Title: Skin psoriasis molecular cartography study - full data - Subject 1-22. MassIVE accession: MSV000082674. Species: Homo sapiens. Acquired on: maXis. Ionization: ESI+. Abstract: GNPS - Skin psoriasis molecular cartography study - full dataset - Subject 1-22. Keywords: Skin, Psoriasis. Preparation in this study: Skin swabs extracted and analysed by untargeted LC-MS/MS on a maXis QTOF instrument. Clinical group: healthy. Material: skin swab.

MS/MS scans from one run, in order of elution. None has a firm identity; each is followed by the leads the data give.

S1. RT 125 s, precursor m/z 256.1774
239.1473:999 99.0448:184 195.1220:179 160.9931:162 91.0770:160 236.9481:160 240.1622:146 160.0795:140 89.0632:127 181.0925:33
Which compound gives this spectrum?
Likely pentaethylene glycol, OCCOCCOCCOCCOCCO (C10H22O6, [M+NH4]+). This scan alone may not settle the call. Confidence 0.75.
Candidates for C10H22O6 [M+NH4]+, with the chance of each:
  pentaethylene glycol, OCCOCCOCCOCCOCCO: 0.75
  other: 0.25
Assigned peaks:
  239.1473: C10H23O6+
  195.1220: C8H19O5+
  99.0448: C5H7O2+

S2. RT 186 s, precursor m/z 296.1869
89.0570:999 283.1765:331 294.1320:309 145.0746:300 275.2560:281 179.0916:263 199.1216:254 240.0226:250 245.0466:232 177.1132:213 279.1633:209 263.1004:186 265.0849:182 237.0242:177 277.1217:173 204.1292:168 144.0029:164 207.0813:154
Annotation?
Tentative composition C16H26NO4+. This scan alone may not settle the call. Some main peaks are unassigned, so the spectrum may be mixed.

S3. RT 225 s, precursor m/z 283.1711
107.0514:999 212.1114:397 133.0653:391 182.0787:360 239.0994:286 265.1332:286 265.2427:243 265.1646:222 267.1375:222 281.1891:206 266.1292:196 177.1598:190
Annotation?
Tentative composition C19H23O2+. This scan alone may not settle the call.

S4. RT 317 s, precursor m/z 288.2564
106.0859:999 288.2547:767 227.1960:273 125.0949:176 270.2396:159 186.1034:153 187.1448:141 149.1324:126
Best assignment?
Unassigned.

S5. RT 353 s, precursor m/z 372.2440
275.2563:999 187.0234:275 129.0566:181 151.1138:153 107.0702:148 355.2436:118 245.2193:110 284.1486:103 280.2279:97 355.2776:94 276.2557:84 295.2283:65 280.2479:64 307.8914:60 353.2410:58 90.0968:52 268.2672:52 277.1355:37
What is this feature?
Tentatively 2-(2-dodecoxyethoxy)ethyl hydrogen sulfate, CCCCCCCCCCCCOCCOCCOS(=O)(=O)O or a related isomer (C16H34O6S, [M+NH4]+). This scan alone may not settle the call. Confidence 0.53.
Candidates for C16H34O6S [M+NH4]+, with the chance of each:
  2-(2-dodecoxyethoxy)ethyl hydrogen sulfate, CCCCCCCCCCCCOCCOCCOS(=O)(=O)O: 0.53
  other: 0.47
Assigned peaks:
  275.2563: C16H35O3+
  107.0702: C4H11O3+

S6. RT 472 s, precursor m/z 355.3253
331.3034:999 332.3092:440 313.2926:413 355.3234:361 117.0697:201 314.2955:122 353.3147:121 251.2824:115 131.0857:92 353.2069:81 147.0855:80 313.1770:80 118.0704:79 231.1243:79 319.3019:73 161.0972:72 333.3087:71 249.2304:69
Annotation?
By mass alone: 131.0857 C10H11+, 117.0697 C9H9+.

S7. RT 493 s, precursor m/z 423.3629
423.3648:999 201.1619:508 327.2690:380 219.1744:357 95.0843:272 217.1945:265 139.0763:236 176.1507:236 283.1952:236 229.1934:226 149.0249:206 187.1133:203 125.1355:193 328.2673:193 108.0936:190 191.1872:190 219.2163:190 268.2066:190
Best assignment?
Tentative composition C30H47O+. This scan alone may not settle the call.
